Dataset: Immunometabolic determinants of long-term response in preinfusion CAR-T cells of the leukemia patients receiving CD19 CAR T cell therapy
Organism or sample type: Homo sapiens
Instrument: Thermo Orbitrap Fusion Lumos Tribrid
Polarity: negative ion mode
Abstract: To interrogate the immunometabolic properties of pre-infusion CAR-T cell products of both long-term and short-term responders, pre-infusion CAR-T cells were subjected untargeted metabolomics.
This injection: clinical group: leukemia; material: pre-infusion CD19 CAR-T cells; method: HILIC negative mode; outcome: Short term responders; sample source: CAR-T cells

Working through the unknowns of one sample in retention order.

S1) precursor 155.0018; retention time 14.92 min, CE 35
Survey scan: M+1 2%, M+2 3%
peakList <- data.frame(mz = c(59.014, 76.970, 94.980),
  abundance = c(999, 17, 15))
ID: Ion formula probably C3H7O5S-. The call may need more than this one scan. Confidence 0.84.
Annotated peaks: 59.014 C2H3O2- loss of CH4O3S
Candidates for C3H8O5S [M-H]-, with the chance of each: LLQ, O=S(=O)(O)CC(O)CO: 45%; 2,2-dihydroxypropane-1-sulfonic acid, CC(O)(O)CS(=O)(=O)O: 3%; something else: 52%

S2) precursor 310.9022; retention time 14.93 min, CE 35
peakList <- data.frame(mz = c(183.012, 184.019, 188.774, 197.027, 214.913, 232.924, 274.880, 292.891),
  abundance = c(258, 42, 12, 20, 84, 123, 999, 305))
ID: Mass differences fit H2O to 292.891, 2 H2O to 274.880.

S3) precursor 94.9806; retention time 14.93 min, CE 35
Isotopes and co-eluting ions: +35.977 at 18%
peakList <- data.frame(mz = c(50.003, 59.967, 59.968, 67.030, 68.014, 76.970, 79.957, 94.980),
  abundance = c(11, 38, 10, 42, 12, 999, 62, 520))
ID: Reads as inorganic or metal-containing ion. Confidence 0.80.

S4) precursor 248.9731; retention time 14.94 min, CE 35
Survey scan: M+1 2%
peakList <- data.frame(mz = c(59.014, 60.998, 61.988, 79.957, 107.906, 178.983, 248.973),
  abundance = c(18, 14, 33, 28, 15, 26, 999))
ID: Reads as inorganic or metal-containing ion. A better scan would help confirm this. Confidence 0.78.

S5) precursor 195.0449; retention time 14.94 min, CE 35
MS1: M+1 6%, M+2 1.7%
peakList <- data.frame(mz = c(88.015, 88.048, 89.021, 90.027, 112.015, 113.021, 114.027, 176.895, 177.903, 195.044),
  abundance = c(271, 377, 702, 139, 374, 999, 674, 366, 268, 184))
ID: Ion formula probably C5H11N2O4S-. The call may need more than this one scan. Some main peaks are unassigned, so the spectrum may be mixed.

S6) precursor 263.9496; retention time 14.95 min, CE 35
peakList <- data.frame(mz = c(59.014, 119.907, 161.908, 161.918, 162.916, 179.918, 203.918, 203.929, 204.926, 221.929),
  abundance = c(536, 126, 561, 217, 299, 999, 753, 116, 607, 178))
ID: Reads as inorganic or metal-containing ion. Confidence 0.80. The spectrum may be mixed.

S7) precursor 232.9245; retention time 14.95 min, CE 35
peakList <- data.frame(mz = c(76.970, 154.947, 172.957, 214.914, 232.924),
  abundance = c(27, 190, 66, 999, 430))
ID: Reads as inorganic or metal-containing ion. Confidence 0.80.

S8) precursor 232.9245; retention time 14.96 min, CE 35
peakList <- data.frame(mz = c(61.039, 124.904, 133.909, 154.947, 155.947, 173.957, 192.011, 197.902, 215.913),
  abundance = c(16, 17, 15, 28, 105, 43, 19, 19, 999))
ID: Reads as inorganic or metal-containing ion. Confidence 0.80.

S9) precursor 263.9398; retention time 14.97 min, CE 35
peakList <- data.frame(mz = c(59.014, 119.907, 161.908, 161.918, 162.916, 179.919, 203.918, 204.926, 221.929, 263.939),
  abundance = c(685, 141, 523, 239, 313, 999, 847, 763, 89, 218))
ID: Reads as inorganic or metal-containing ion. Confidence 0.80.

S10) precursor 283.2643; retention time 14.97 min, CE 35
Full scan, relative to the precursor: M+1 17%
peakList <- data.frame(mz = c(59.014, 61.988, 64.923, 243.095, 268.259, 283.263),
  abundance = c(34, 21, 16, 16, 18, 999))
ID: The ion is C18H35O2-.

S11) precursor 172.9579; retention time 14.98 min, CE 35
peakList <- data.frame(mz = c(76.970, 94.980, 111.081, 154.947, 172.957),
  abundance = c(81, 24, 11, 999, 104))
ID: Reads as inorganic or metal-containing ion. Confidence 0.80.

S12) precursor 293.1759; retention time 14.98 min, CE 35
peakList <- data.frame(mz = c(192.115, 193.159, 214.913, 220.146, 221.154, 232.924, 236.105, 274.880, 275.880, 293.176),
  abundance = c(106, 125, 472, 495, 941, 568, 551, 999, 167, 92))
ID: C17H25O4-; most likely C17H26O4 as [M-H]-. No structure assigned. Class: Prenol lipids. Confidence 0.98. The spectrum may be mixed.
Annotated peaks: 192.115 C12H16O2-•; 193.159 C13H21O- loss of C4H4O3; 220.146 C14H20O2-•; 221.154 C14H21O2- loss of C3H4O2; 236.105 C13H16O4-•; 293.176 C17H25O4- precursor
Candidates for C17H26O4 [M-H]-, with the chance of each: CC(C)(C)C1=CC(O)(CCC(=O)O)C=C(C(C)(C)C)C1=O: 37%; 2-(3,5-ditert-butyl-4-hydroxyphenoxy)propanoic acid, CC(Oc1cc(C(C)(C)C)c(O)c(C(C)(C)C)c1)C(=O)O: 4%; CCOC(=O)C1=CC(O)(C(C)(C)C)C(=O)C(C(C)(C)C)=C1: 3%; something else: 56%

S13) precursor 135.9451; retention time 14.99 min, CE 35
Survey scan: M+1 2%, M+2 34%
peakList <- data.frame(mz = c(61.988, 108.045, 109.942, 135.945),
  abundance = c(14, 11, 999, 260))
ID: Reads as inorganic or metal-containing ion. Confidence 0.80.

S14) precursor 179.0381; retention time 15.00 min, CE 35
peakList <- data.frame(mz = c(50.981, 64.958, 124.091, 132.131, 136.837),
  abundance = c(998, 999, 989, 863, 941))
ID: Reads as inorganic or metal-containing ion. Confidence 0.65.

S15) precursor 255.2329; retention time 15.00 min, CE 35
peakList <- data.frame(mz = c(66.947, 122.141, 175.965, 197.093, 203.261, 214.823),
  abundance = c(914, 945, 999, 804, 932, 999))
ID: Ion formula probably C16H31O2-. Some main peaks are unassigned, so the spectrum may be mixed.
